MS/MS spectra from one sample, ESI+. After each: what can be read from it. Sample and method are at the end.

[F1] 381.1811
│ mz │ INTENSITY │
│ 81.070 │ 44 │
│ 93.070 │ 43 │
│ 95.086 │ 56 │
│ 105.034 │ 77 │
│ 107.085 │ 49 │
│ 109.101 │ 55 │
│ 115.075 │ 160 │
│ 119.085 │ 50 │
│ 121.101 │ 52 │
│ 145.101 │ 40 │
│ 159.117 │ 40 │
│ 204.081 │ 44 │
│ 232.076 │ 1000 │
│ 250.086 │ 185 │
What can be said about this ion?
[M+NH4]+ of C22H21NO4; a weak lead is CCC(COC(=O)C(C#N)=C(c1ccccc1)c1ccccc1)CC(=O)O or something close to it. Class: Benzene and substituted derivatives. Retention 9.8 min.
Structure candidates for C22H21NO4 [M+NH4]+, most likely first: CCC(COC(=O)C(C#N)=C(c1ccccc1)c1ccccc1)CC(=O)O, p=13%; 4-acetyloxybutyl 2-cyano-3,3-diphenylprop-2-enoate, CC(=O)OCCCCOC(=O)C(C#N)=C(c1ccccc1)c1ccccc1, p=6%; not listed, p=81%
Peaks: 81.070 C6H9+; 93.070 C7H9+; 95.086 C7H11+; 105.034 C7H5O+; 107.085 C8H11+; 109.101 C8H13+; 115.075 C6H11O2+; 119.085 C9H11+; 159.117 C12H15+; 204.081 C15H10N+; 232.076 C16H10NO+; 250.086 C16H12NO2+

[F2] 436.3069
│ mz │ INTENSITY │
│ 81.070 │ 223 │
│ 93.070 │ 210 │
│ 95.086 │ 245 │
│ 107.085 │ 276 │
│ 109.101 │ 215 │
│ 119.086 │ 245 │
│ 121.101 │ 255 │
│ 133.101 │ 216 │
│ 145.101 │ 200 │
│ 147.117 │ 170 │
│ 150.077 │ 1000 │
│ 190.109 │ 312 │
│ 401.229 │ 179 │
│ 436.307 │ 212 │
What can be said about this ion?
Ion C26H38N5O+, likely [M]+ of C26H38N5O; structure open. Retention 9.8 min.
Peaks: 81.070 C6H9+; 93.070 C7H9+; 95.086 C7H11+; 107.085 C8H11+; 109.101 C8H13+; 119.086 C9H11+; 145.101 C11H13+; 147.117 C11H15+; 150.077 C6H8N5+; 190.109 C9H12N5+; 436.307 precursor

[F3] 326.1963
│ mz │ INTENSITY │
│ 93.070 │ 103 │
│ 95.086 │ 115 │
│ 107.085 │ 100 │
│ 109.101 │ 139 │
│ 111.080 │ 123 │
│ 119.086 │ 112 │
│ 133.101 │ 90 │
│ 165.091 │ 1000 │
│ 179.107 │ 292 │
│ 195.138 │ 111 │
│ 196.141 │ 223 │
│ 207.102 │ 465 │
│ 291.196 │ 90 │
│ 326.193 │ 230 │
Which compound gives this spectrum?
Best ion formula, uncertain: C17H28NO5+. Retention 9.8 min.
Peaks: 93.070 C7H9+; 95.086 C7H11+; 107.085 C8H11+; 109.101 C8H13+; 111.080 C7H11O+; 119.086 C9H11+; 165.091 C10H13O2+; 179.107 C11H15O2+; 195.138 C12H19O2+; 207.102 C12H15O3+; 326.193 precursor

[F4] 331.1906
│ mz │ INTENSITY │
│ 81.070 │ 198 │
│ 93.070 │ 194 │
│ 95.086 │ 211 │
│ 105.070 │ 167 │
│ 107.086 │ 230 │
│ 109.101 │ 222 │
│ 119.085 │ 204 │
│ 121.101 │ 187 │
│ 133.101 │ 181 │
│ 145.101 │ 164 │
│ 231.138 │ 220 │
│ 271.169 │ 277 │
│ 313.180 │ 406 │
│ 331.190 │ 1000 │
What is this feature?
Losses from the precursor: H2O to 313.180, C2H4O2 to 271.169. Low-mass fragments fit 145.101 C11H13+, 119.085 C9H11+, 109.101 C8H13+, 107.086 C8H11+, 105.070 C8H9+, 95.086 C7H11+, 93.070 C7H9+, 81.070 C6H9+. Formula: undetermined. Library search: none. Retention 9.9 min.

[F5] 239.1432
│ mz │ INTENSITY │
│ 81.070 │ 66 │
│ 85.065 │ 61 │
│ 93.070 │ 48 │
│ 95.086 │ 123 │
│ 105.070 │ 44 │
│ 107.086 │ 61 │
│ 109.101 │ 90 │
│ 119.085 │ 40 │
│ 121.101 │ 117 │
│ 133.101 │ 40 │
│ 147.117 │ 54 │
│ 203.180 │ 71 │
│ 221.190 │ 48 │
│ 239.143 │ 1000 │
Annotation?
Best ion formula, uncertain: C17H19O+. Retention 9.9 min.
Peaks: 81.070 C6H9+; 85.065 C5H9O+; 93.070 C7H9+; 95.086 C7H11+; 105.070 C8H9+; 107.086 C8H11+; 109.101 C8H13+; 119.085 C9H11+; 147.117 C11H15+ (loss of C6H4O); 239.143 precursor

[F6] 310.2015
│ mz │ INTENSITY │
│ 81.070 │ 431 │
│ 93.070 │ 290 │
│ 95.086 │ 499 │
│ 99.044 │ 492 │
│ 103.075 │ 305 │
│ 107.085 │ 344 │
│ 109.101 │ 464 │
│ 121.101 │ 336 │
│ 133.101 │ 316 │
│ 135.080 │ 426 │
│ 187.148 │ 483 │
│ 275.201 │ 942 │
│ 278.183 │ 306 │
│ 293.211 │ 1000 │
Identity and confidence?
Composition C17H28NO4+; not identified further. Retention 9.9 min.
Peaks: 81.070 C6H9+; 93.070 C7H9+; 95.086 C7H11+; 99.044 C5H7O2+; 103.075 C5H11O2+; 107.085 C8H11+; 109.101 C8H13+; 187.148 C14H19+

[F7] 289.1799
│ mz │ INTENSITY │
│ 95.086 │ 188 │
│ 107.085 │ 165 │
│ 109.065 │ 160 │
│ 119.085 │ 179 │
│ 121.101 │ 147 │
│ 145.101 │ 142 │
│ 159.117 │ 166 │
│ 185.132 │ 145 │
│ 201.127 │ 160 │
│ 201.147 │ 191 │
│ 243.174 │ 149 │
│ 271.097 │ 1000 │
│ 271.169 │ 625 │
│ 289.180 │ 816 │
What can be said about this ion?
Composition C18H25O3+; not identified further. Retention 9.8 min.
Peaks: 95.086 C7H11+; 107.085 C8H11+; 109.065 C7H9O+; 119.085 C9H11+; 145.101 C11H13+; 159.117 C12H15+; 185.132 C14H17+; 201.127 C14H17O+ (loss of C4H8O2); 243.174 C17H23O+ (loss of CH2O2); 271.169 C18H23O2+ (loss of H2O); 289.180 precursor

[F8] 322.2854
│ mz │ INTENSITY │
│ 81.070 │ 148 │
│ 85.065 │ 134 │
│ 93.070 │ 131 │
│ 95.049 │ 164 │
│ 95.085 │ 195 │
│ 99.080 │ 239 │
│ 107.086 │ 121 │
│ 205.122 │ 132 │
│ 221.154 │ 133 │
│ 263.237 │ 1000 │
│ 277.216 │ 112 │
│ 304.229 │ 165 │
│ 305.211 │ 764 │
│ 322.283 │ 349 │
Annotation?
Composition C19H36N3O+; not identified further. This scan alone may not settle the call. Retention 9.8 min.
Peaks: 81.070 C6H9+; 85.065 C5H9O+; 93.070 C7H9+; 95.049 C6H7O+; 95.085 C7H11+; 99.080 C6H11O+; 107.086 C8H11+; 263.237 C18H31O+ (loss of CH5N3); 322.283 precursor

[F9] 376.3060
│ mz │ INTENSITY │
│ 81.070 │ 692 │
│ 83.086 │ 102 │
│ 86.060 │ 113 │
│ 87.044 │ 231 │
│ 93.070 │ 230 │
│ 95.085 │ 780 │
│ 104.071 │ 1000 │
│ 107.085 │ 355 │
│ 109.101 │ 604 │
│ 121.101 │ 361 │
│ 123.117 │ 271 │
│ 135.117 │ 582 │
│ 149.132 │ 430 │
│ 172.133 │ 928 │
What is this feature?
Best ion formula, uncertain: C20H42NO5+. Retention 9.7 min.
Peaks: 81.070 C6H9+; 83.086 C6H11+; 87.044 C4H7O2+; 93.070 C7H9+; 95.085 C7H11+; 107.085 C8H11+; 109.101 C8H13+; 123.117 C9H15+; 135.117 C10H15+; 149.132 C11H17+; 172.133 C9H18NO2+

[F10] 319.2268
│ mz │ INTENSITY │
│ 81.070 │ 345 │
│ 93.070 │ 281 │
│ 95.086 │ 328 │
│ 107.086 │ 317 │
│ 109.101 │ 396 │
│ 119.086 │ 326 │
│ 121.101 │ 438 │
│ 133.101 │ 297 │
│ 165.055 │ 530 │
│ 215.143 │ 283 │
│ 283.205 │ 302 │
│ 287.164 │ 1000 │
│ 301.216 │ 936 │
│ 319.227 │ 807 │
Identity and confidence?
Composition C20H31O3+; not identified further. Retention 9.9 min.
Peaks: 81.070 C6H9+; 93.070 C7H9+; 95.086 C7H11+; 107.086 C8H11+; 109.101 C8H13+; 119.086 C9H11+; 165.055 C9H9O3+; 215.143 C15H19O+; 283.205 C20H27O+ (loss of 2 H2O); 301.216 C20H29O2+ (loss of H2O); 319.227 precursor

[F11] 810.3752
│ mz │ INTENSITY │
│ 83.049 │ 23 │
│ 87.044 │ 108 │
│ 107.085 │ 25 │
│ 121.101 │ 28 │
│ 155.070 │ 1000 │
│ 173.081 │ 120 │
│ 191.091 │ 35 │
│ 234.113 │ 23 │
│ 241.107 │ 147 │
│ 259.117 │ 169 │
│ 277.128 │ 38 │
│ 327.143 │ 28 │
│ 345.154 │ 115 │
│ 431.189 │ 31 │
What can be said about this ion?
Likely CC(O)CC(=O)OC(C)CC(=O)OC(C)CC(=O)OC(C)CC(=O)OC(C)CC(=O)OC(C)CC(=O)OC(C)CC(=O)OC(C)CC(=O)OC(C)CC(=O)O (C36H56O19, [M+NH4]+). Class: Carboxylic acids and derivatives. Retention 9.7 min.
Structure candidates for C36H56O19 [M+NH4]+, most likely first: CC(O)CC(=O)OC(C)CC(=O)OC(C)CC(=O)OC(C)CC(=O)OC(C)CC(=O)OC(C)CC(=O)OC(C)CC(=O)OC(C)CC(=O)OC(C)CC(=O)O, p=74%; not listed, p=26%
Peaks: 87.044 C4H7O2+; 155.070 C8H11O3+; 173.081 C8H13O4+; 241.107 C12H17O5+; 259.117 C12H19O6+; 345.154 C16H25O8+

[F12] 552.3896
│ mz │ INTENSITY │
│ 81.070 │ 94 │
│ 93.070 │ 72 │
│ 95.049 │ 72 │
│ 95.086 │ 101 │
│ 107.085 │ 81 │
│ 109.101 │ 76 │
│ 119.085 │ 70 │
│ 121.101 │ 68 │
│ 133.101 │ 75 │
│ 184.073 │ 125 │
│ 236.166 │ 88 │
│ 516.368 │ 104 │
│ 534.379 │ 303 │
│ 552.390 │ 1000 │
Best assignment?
Losses from the precursor: H2O to 534.379, 2 H2O to 516.368. Low-mass fragments fit 119.085 C9H11+, 109.101 C8H13+, 107.085 C8H11+, 95.086 C7H11+, 95.049 C6H7O+, 93.070 C7H9+, 81.070 C6H9+. Formula: undetermined. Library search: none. Retention 9.8 min.

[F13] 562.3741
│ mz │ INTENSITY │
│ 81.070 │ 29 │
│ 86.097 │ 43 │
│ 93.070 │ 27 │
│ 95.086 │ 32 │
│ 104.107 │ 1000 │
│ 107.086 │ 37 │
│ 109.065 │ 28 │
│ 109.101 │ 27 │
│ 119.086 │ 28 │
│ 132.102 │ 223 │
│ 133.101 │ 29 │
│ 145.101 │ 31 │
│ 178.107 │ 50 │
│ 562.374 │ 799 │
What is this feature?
[M+H]+ of C32H51NO7; a weak lead is LDGCC 22:6, CCC=CCC=CCC=CCC=CCC=CCC=CCCC(=O)OCC(O)COC(OCC[N+](C)(C)C)C(=O)[O-] or something close to it. Retention 10.0 min.
Structure candidates for C32H51NO7 [M+H]+, most likely first: LDGCC 22:6, CCC=CCC=CCC=CCC=CCC=CCC=CCCC(=O)OCC(O)COC(OCC[N+](C)(C)C)C(=O)[O-], p=64%; CCC=CCC=CCC=CCC=CCC=CCC=CCCC(=O)OC(CO)COC(OCC[N+](C)(C)C)C(=O)[O-] (in silico), p=3%; not listed, p=33%
Peaks: 86.097 C5H12N+; 104.107 C5H14NO+; 132.102 C6H14NO2+; 178.107 C7H16NO4+; 562.374 precursor

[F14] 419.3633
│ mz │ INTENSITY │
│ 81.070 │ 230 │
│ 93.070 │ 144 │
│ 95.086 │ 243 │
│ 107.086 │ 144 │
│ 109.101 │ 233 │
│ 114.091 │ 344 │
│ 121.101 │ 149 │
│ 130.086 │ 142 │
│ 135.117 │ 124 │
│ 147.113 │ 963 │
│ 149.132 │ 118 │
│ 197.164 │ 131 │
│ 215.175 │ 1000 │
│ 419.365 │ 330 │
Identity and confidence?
Ion C26H47N2O2+, likely [M+H]+ of C26H46N2O2; structure open. Retention 9.6 min.
Peaks: 81.070 C6H9+; 93.070 C7H9+; 95.086 C7H11+; 107.086 C8H11+; 109.101 C8H13+; 114.091 C6H12NO+; 130.086 C6H12NO2+; 135.117 C10H15+; 147.113 C6H15N2O2+; 149.132 C11H17+; 197.164 C11H21N2O+; 215.175 C11H23N2O2+; 419.365 precursor

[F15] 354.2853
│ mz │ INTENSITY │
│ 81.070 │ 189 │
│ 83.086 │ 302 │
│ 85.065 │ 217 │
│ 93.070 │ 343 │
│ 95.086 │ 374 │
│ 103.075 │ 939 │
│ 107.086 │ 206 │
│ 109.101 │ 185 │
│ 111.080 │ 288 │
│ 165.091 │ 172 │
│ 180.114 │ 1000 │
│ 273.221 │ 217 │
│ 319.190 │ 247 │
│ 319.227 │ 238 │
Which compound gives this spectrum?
Best ion formula, uncertain: C17H40NO6+. The call may need more than this one scan. Retention 9.9 min.
Structure candidates for C17H36O6 [M+NH4]+, most likely first: CCCCOCCOCCOCOCCOCCOCCCC, p=22%; CC(C)COCCOCCOCOCCOCCOCC(C)C, p=5%; not listed, p=73%
Peaks: 81.070 C6H9+; 83.086 C6H11+; 85.065 C5H9O+; 93.070 C7H9+; 95.086 C7H11+; 103.075 C5H11O2+; 107.086 C8H11+; 109.101 C8H13+; 111.080 C7H11O+; 165.091 C10H13O2+; 180.114 C11H16O2+•

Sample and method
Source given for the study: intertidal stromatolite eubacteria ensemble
Mass spectrometer: Q Exactive
Preparation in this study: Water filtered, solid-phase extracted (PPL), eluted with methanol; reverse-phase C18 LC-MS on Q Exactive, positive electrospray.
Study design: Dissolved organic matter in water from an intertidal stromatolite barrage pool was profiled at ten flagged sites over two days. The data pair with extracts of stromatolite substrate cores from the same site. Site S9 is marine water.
Sample metadata: method: C18 reverse phase, positive ESI, Q Exactive; material: pool water (dissolved organic matter); setting: stromatolite barrage pool; site: S6
Project: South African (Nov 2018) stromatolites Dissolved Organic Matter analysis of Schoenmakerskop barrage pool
